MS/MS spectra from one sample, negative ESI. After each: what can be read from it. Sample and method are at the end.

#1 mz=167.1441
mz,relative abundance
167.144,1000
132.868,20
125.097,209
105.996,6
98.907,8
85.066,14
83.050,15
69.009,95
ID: C11H19O-; most likely C11H20O as [M-H]-. No structure assigned.
Candidates for C11H20O [M-H]-, with the chance of each: 4-prop-2-enyloct-1-en-4-ol, C=CCC(O)(CC=C)CCCC 5% | 4,8-dimethylnona-1,7-dien-4-ol, C=CCC(C)(O)CCC=C(C)C 4% | 4-tert-butylhepta-1,6-dien-4-ol, C=CCC(O)(CC=C)C(C)(C)C 4% | something else 87%
Peak formulas, by exact mass: 83.050 C5H7O- (loss of C6H12) | 85.066 C5H9O- (loss of C6H10) | 125.097 C8H13O- (loss of C3H6) | 167.144 precursor

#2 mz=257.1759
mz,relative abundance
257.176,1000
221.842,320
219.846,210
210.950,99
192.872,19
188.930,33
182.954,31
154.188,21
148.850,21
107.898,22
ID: Tentative composition C14H25O4-.

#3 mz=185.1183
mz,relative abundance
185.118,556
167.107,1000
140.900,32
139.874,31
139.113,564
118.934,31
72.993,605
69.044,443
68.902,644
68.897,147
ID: Losses from the precursor: H2O to 167.107, CH2O2 to 139.113. By mass alone: 139.113 C9H15O-, 72.993 C2HO3-.

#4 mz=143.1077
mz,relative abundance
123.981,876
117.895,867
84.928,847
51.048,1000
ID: Ion formula C8H15O2-; adduct and structure open. Some main peaks are unassigned, so the spectrum may be mixed.

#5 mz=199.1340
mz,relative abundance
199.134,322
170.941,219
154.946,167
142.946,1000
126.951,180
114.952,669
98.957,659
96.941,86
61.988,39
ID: Tentative composition C11H19O3-. Some main peaks are unassigned, so the spectrum may be mixed.

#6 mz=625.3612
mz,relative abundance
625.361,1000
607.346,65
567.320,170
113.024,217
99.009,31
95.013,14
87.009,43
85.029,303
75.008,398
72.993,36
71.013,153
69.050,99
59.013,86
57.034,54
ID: By mass alone: 113.024 C5H5O3-, 99.009 C4H3O3-, 87.009 C3H3O3-, 85.029 C4H5O2-, 75.008 C2H3O3-, 72.993 C2HO3-, 71.013 C3H3O2-. Commonly read as 113.024 (hexuronic acid or hexose fragment), though other structures fit.

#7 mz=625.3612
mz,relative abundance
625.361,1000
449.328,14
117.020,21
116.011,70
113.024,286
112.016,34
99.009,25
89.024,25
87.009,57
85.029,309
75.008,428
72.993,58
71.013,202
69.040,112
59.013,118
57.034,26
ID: Tentative formulas, best first: C33H53O11- (76% of fragment height). By mass alone: 113.024 C5H5O3-, 99.009 C4H3O3-, 89.024 C3H5O3-, 87.009 C3H3O3-, 85.029 C4H5O2-, 75.008 C2H3O3-, 72.993 C2HO3-, 71.013 C3H3O2-. Commonly read as 113.024 (hexuronic acid or hexose fragment), though other structures fit.

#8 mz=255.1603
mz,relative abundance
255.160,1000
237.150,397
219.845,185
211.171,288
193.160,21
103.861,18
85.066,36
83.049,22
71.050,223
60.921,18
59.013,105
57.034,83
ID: C14H23O4-; most likely C14H24O4 as [M-H]-. No structure assigned.
Peak formulas, by exact mass: 57.034 C3H5O- (loss of C11H18O3) | 59.013 C2H3O2- (loss of C12H20O2) | 71.050 C4H7O- (loss of C10H16O3) | 83.049 C5H7O- (loss of C9H16O3) | 85.066 C5H9O- (loss of C9H14O3) | 193.160 C13H21O- (loss of CH2O3) | 211.171 C13H23O2- (loss of CO2) | 237.150 C14H21O3- (loss of H2O) | 255.160 precursor

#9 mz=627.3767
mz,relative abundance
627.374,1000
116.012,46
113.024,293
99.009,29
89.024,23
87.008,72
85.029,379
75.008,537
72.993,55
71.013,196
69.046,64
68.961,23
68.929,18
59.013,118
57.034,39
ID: C33H55O11-; most likely C33H56O11 as [M-H]-. No structure assigned.
Peak formulas, by exact mass: 57.034 C3H5O- | 59.013 C2H3O2- | 71.013 C3H3O2- | 72.993 C2HO3- | 75.008 C2H3O3- | 85.029 C4H5O2- | 87.008 C3H3O3- | 89.024 C3H5O3- | 99.009 C4H3O3- | 113.024 C5H5O3- | 627.374 precursor

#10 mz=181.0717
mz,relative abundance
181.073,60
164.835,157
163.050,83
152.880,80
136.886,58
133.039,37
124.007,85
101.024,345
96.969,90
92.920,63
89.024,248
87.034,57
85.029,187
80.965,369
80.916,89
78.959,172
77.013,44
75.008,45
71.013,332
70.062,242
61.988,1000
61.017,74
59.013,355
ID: Ion formula C6H13O6-; adduct and structure open.

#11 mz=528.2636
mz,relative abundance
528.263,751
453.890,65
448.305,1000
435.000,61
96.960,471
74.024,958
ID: [M-H]- of C26H43NO8S; a weak lead is CC(CCC(=O)NCC(=O)O)C1CCC2C3C(O)CC4CC(OS(=O)(=O)O)CCC4(C)C3CCC12C or something close to it.
Candidates for C26H43NO8S [M-H]-, with the chance of each: CC(CCC(=O)NCC(=O)O)C1CCC2C3C(O)CC4CC(OS(=O)(=O)O)CCC4(C)C3CCC12C 28% | glycochenodeoxycholic acid 7-sulfate, CC(CCC(=O)NCC(=O)O)C1CCC2C3C(OS(=O)(=O)O)CC4CC(O)CCC4(C)C3CCC12C 12% | glycodeoxycholic acid 3-sulfate, CC(CCC(=O)NCC(=O)O)C1CCC2C3CCC4CC(OS(=O)(=O)O)CCC4(C)C3CC(O)C12C 5% | something else 55%
Peak formulas, by exact mass: 74.024 C2H4NO2- | 96.960 HO4S- | 448.305 C26H42NO5- (loss of SO3) | 528.263 precursor

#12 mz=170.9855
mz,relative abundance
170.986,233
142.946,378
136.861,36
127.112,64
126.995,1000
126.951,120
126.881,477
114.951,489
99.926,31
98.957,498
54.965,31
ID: C7H4ClO3-; most likely C7H5ClO3 as [M-H]-. No structure assigned. Some main peaks are unassigned, so the spectrum may be mixed.

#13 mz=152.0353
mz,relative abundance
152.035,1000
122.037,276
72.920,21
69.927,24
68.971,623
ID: C7H6NO3-; most likely C7H7NO3 as [M-H]-. No structure assigned.

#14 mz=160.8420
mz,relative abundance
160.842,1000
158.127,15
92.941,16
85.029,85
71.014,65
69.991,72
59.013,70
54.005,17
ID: No confident match or formula.

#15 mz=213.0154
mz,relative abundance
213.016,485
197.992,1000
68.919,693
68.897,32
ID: C7H5N2O6-; most likely C7H6N2O6 as [M-H]-. No structure assigned.
Candidates for C7H6N2O6 [M-H]-, with the chance of each: 2-Methoxy-4,6-dinitrophenol, COc1cc([N+](=O)[O-])cc([N+](=O)[O-])c1O 10% | COc1cc([N+](=O)[O-])c(O)cc1[N+](=O)[O-] (in silico) 7% | 3,5-dinitroguaiacol, COc1c(O)cc([N+](=O)[O-])cc1[N+](=O)[O-] 3% | something else 80%

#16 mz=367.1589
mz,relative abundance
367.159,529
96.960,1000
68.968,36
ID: Likely dehydroepiandrosterone sulfate, CC12CCC3C(CC=C4CC(OS(=O)(=O)O)CCC43C)C1CCC2=O (C19H28O5S, [M-H]-). Likely class: Steroids and steroid derivatives.
Candidates for C19H28O5S [M-H]-, with the chance of each: dehydroepiandrosterone sulfate, CC12CCC3C(CC=C4CC(OS(=O)(=O)O)CCC43C)C1CCC2=O 72% | something else 28%
Peak formulas, by exact mass: 96.960 HO4S- hydrogen sulfate | 367.159 precursor
